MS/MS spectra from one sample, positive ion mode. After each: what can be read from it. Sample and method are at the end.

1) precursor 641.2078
151.0389 -> I=100 C8H7O3+; 165.8716 -> I=4; 196.0961 -> I=3; 317.1018 -> I=3; 489.9302 -> I=3
Call: Ion formula probably C29H37O16+. Likely class: Tannins. Confidence 0.81. tR 4.9 min.

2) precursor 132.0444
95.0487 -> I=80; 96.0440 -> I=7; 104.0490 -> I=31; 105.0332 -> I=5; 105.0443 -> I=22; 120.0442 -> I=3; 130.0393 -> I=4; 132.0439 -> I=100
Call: C8H6NO+; most likely C8H5NO as [M+H]+. No structure assigned. tR 4.2 min.

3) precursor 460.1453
138.0970 -> I=30; 184.9712 -> I=35; 212.0906 -> I=100 C10H14NO4+; 213.0952 -> I=75 C7H17O7+; 237.8913 -> I=33; 299.0925 -> I=51; 315.1054 -> I=48 C14H19O8+
Call: Ion formula probably C19H26NO12+. This scan alone may not settle the call. Confidence 0.80. tR 5.2 min.

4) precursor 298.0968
106.9445 -> I=6; 136.0612 -> I=100 C5H6N5+; 147.0444 -> I=6; 235.0443 -> I=6; 292.2759 -> I=6
Call: C11H16N5O3S+; most likely C11H15N5O3S as [M+H]+. No structure assigned. Confidence 0.85. tR 5.3 min.
Candidates for C11H15N5O3S [M+H]+, with the chance of each: 5'-methylthioadenosine, CSCC1OC(n2cnc3c(N)ncnc32)C(O)C1O, p=0.11 | something else, p=0.89

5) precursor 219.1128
132.0805 -> I=12 C9H10N+; 160.0755 -> I=100 C10H10NO+
Call: Tentatively N-Acetylserotonin, CC(=O)NCCc1c[nH]c2ccc(O)cc12 or a related isomer (C12H14N2O2, [M+H]+). Confidence 0.67. tR 5.2 min.
Candidates for C12H14N2O2 [M+H]+, with the chance of each: N-Acetylserotonin, CC(=O)NCCc1c[nH]c2ccc(O)cc12, p=0.15 | something else, p=0.85

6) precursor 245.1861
96.0801 -> I=9 C6H10N+; 114.0907 -> I=100 C6H12NO+ (piece *C(=O)CCCCCN); 132.1013 -> I=13 C6H14NO2+ (piece *NCCCCCC(=O)O); 227.1754 -> I=7 C12H23N2O2+; 228.1587 -> I=14 C12H22NO3+
Call: [M+H]+ of C12H24N2O3, probably N-(6-aminohexanoyl)-6-aminohexanoic acid, NCCCCCC(=O)NCCCCCC(=O)O. Confidence 0.73. tR 4.2 min.
Candidates for C12H24N2O3 [M+H]+, with the chance of each: N-(6-aminohexanoyl)-6-aminohexanoic acid, NCCCCCC(=O)NCCCCCC(=O)O, p=0.73 | something else, p=0.27

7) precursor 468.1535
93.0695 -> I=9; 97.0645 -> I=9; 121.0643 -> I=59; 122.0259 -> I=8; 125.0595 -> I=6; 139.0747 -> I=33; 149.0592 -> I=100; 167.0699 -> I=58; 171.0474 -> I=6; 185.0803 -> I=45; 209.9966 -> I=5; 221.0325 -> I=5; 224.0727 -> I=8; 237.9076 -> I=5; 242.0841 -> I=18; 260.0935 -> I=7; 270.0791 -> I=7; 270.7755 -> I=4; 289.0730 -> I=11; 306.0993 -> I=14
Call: Losses from the precursor: C6H10O5 to 306.0993. Low-mass fragments fit 167.0699 C9H11O3+, 125.0595 C7H9O2+, 121.0643 C8H9O+, 97.0645 C6H9O+, 93.0695 C7H9+. tR 5.3 min.

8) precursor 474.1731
93.0284 -> I=4; 259.1177 -> I=6; 302.1245 -> I=8 C14H16N5O3+; 345.1303 -> I=100; 390.3951 -> I=5; 461.7188 -> I=5
Call: Tentatively Folinic acid, Nc1nc(=O)c2c([nH]1)NCC(CNc1ccc(C(=O)NC(CCC(=O)O)C(=O)O)cc1)N2C=O or a related isomer (C20H23N7O7, [M+H]+). Likely class: Carboxylic acids and derivatives. Confidence 0.63. tR 4.7 min.
Candidates for C20H23N7O7 [M+H]+, with the chance of each: Folinic acid, Nc1nc(=O)c2c([nH]1)NCC(CNc1ccc(C(=O)NC(CCC(=O)O)C(=O)O)cc1)N2C=O, p=0.28 | CN1C(=O)c2nc(N)nc(=O)n2CC1CNc1ccc(C(=O)NC(CCC(=O)O)C(=O)O)cc1, p=0.15 | 10-Formyltetrahydrofolate, Nc1nc2c(c(=O)[nH]1)NC(CN(C=O)c1ccc(C(=O)NC(CCC(=O)O)C(=O)O)cc1)CN2, p=0.05 | Nc1nc(O)c2c(n1)NC(CNc1ccc(C(=O)NC(CCC(=O)O)C(=O)O)cc1)CN2C=O, p=0.05 | something else, p=0.47

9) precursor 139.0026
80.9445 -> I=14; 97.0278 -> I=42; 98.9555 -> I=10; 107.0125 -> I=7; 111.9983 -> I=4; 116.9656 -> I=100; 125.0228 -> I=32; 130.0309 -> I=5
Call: Likely inorganic or metal-containing ion. Confidence 0.80. tR 4.6 min.

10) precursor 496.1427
95.8608 -> I=5; 134.8470 -> I=5; 145.0254 -> I=10 C7H6NaO2+; 347.0947 -> I=100 C12H20NaO10+; 365.1022 -> I=9; 374.1047 -> I=24 C13H21NNaO10+; 450.0202 -> I=5; 496.1425 -> I=64 precursor
Call: Tentatively Dhurrin 6'-glucoside, N#CC(OC1OC(COC2OC(CO)C(O)C(O)C2O)C(O)C(O)C1O)c1ccc(O)cc1 or a related isomer (C20H27NO12, [M+Na]+). Confidence 0.51. tR 4.6 min.
Candidates for C20H27NO12 [M+Na]+, with the chance of each: N#CC(OC1OC(CO)C(O)C(O)C1OC1OC(CO)C(O)C(O)C1O)c1ccc(O)cc1 (in silico), p=0.05 | Dhurrin 6'-glucoside, N#CC(OC1OC(COC2OC(CO)C(O)C(O)C2O)C(O)C(O)C1O)c1ccc(O)cc1, p=0.05 | something else, p=0.90

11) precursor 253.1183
120.0803 -> I=100 C8H10N+; 131.0487 -> I=4 C9H7O+; 144.0801 -> I=4; 166.0859 -> I=11 C9H12NO2+
Call: Tentatively H-Phe-Ser-OH, NC(Cc1ccccc1)C(=O)NC(CO)C(=O)O or a related isomer (C12H16N2O4, [M+H]+). Likely class: Carboxylic acids and derivatives. Confidence 0.51. tR 5.3 min.
Candidates for C12H16N2O4 [M+H]+, with the chance of each: Ser-phe, NC(CO)C(=O)NC(Cc1ccccc1)C(=O)O, p=0.30 | H-Phe-Ser-OH, NC(Cc1ccccc1)C(=O)NC(CO)C(=O)O, p=0.05 | something else, p=0.65

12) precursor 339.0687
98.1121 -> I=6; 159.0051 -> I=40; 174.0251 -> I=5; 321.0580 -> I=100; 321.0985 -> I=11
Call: Ion formula C13H16NaO9+; adduct and structure open. This scan alone may not settle the call. tR 4.2 min.

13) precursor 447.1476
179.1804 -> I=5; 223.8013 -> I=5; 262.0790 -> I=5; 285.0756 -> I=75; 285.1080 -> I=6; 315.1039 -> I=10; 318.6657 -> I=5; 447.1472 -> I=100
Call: Ion formula probably C17H28NaO12+. This scan alone may not settle the call. tR 4.1 min.

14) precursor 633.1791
201.0604 -> I=5 C5H13O8+; 269.0808 -> I=31 C16H13O4+; 291.0626 -> I=100 C16H12NaO4+; 347.6734 -> I=5; 411.0377 -> I=5 C11H16NaO15+; 414.6689 -> I=5; 417.2807 -> I=4; 471.1267 -> I=32 C24H23O10+
Call: C28H34NaO15+; most likely C28H34O15 as [M+Na]+. No structure assigned. Confidence 0.73. tR 4.3 min.

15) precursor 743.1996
88.0767 -> I=5; 116.9592 -> I=5; 118.1416 -> I=4; 185.0416 -> I=17 C6H10NaO5+; 221.0415 -> I=17 C9H10NaO5+; 383.0946 -> I=100 C15H20NaO10+; 567.3697 -> I=5; 614.7225 -> I=5
Call: Ion formula probably C30H40NaO20+. Confidence 0.90. tR 4.7 min.

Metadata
Species: Sorghum bicolor
MS platform: Orbitrap Fusion
Study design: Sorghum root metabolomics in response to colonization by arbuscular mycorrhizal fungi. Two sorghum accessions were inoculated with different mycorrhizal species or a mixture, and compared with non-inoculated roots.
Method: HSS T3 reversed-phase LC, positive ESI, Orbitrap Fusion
Strain: accession PI29
Material: root
Dataset: Sorghum Root Metabolomics
MassIVE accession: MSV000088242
